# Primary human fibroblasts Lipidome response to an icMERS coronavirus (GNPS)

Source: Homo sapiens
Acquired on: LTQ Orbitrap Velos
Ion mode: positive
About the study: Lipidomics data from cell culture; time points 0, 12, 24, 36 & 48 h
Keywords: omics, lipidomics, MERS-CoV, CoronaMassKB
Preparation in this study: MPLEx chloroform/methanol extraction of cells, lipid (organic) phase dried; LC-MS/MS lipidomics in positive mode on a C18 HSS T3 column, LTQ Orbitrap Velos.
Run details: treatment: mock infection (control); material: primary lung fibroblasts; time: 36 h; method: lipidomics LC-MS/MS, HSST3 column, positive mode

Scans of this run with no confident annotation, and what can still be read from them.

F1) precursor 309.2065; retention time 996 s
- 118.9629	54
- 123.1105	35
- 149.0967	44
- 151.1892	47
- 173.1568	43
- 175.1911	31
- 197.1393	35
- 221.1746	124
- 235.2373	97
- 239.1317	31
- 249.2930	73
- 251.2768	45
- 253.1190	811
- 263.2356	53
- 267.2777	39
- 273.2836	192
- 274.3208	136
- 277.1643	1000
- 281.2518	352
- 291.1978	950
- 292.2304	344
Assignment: Tentative composition C18H29O4+. This scan alone may not settle the call. Some main peaks are unassigned, so the spectrum may be mixed.

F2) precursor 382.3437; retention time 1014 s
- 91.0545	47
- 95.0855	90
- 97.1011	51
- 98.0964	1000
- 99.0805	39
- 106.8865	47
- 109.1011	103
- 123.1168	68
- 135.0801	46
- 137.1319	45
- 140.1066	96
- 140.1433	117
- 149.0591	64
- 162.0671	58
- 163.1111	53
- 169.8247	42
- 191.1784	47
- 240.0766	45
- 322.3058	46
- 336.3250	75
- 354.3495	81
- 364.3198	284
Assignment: Candidate ion formulas, none certain: C22H44N3O2+, score 0.15. Fragments with one fitting formula: 140.1433 C9H18N+, 123.1168 C9H15+, 109.1011 C8H13+, 98.0964 C6H12N+, 97.1011 C7H13+, 95.0855 C7H11+.

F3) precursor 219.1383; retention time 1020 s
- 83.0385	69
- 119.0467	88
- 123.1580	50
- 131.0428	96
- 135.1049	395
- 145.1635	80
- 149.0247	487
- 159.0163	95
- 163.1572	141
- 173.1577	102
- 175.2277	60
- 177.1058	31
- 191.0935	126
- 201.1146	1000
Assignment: Tentative composition C14H19O2+. This scan alone may not settle the call. Some main peaks are unassigned, so the spectrum may be mixed.

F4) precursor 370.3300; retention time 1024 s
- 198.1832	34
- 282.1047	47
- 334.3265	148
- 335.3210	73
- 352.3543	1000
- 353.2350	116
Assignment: Composition C22H44NO3+; not identified further. This scan alone may not settle the call. Some main peaks are unassigned, so the spectrum may be mixed.

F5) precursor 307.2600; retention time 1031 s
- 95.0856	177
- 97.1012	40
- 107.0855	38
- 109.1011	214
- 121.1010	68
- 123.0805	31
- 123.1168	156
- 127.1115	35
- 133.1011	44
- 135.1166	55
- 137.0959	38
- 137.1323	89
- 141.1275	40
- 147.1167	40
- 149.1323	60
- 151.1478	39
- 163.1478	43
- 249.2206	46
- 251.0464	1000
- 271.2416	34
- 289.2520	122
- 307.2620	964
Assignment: Fragments with one fitting formula: 95.0856 C7H11+.

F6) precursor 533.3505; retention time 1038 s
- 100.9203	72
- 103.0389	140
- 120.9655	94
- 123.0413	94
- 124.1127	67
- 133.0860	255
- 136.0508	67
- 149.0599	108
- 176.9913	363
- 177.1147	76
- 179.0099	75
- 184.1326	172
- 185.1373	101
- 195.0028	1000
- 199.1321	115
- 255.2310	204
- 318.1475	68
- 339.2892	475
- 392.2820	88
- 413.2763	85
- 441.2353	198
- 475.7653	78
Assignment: Fragments with one fitting formula: 124.1127 C8H14N+, 103.0389 C4H7O3+.

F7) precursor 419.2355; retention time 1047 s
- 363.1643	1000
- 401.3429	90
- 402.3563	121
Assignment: Composition C24H36O4P+; not identified further. This scan alone may not settle the call. Some main peaks are unassigned, so the spectrum may be mixed.

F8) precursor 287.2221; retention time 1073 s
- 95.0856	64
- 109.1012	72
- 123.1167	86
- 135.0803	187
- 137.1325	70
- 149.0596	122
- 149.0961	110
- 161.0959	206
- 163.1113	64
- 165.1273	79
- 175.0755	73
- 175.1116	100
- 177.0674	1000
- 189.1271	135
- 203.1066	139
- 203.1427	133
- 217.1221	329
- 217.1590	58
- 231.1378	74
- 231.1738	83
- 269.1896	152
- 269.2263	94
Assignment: Tentative composition C16H31O4+. This scan alone may not settle the call.

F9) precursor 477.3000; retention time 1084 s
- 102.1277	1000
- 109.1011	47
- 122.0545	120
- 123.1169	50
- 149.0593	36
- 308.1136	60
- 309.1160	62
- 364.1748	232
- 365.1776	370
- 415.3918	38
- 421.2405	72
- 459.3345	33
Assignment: Fragments with one fitting formula: 123.1169 C9H15+, 102.1277 C6H16N+.

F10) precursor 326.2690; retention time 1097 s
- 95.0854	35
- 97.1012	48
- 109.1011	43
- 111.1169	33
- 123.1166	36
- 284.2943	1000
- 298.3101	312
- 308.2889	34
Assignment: Tentative composition C19H36NO3+. This scan alone may not settle the call.

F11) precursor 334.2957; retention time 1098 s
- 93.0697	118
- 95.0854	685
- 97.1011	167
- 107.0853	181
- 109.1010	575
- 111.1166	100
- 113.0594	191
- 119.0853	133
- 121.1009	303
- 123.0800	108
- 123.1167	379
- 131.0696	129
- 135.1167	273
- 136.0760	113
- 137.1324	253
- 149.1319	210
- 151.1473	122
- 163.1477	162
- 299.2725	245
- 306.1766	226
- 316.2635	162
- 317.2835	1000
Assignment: Tentative composition C18H40NO4+. This scan alone may not settle the call. Estimated probability 0.70.
Fragment ions: 93.0697 = C7H9+ | 95.0854 = C7H11+ | 97.1011 = C7H13+ | 107.0853 = C8H11+ | 109.1010 = C8H13+ | 111.1166 = C8H15+ | 113.0594 = C6H9O2+ | 119.0853 = C9H11+ | 121.1009 = C9H13+ | 123.0800 = C8H11O+ | 123.1167 = C9H15+ | 131.0696 = C6H11O3+ | 135.1167 = C10H15+ | 137.1324 = C10H17+ | 149.1319 = C11H17+ | 151.1473 = C11H19+ | 163.1477 = C12H19+

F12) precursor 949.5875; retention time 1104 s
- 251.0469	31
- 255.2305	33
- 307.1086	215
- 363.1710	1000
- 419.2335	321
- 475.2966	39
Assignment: Tentative composition C56H87O8P2+. Estimated probability 0.76.
Ranked candidates for C28H43O4P [2M+H]+: 0.30 bis(2,4-ditert-butylphenyl) hydrogen phosphate, CC(C)(C)c1ccc(OP(=O)(O)Oc2ccc(C(C)(C)C)cc2C(C)(C)C)c(C(C)(C)C)c1 | 0.06 bis(2,6-ditert-butylphenyl) hydrogen phosphate, CC(C)(C)c1cccc(C(C)(C)C)c1OP(=O)(O)Oc1c(C(C)(C)C)cccc1C(C)(C)C | 0.03 bis(2,3-ditert-butylphenyl) hydrogen phosphate, CC(C)(C)c1cccc(OP(=O)(O)Oc2cccc(C(C)(C)C)c2C(C)(C)C)c1C(C)(C)C | 0.61 something else

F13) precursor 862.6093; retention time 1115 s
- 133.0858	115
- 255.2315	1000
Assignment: Tentatively CCCCCCCCCCCCCC(=O)OCCOCCOCCOCCOCCOCCOCCOCCOCCOCCOCCOCCOCCOCCO or a related isomer (C42H84O16, [M+NH4]+). Likely class: Fatty Acyls. Estimated probability 0.52.
Ranked candidates for C42H84O16 [M+NH4]+: 0.45 CCCCCCCCCCCCCC(=O)OCCOCCOCCOCCOCCOCCOCCOCCOCCOCCOCCOCCOCCOCCO | 0.55 something else
Fragment ions: 133.0858 = C6H13O3+ | 255.2315 = C16H31O2+

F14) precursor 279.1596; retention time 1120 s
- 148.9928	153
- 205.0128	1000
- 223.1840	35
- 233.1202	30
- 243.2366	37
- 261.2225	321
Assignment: Composition C16H23O4+; not identified further. This scan alone may not settle the call. Some main peaks are unassigned, so the spectrum may be mixed.

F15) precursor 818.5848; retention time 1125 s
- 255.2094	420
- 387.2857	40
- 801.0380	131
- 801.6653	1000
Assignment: Composition C40H84NO15+; not identified further. This scan alone may not settle the call. Some main peaks are unassigned, so the spectrum may be mixed.
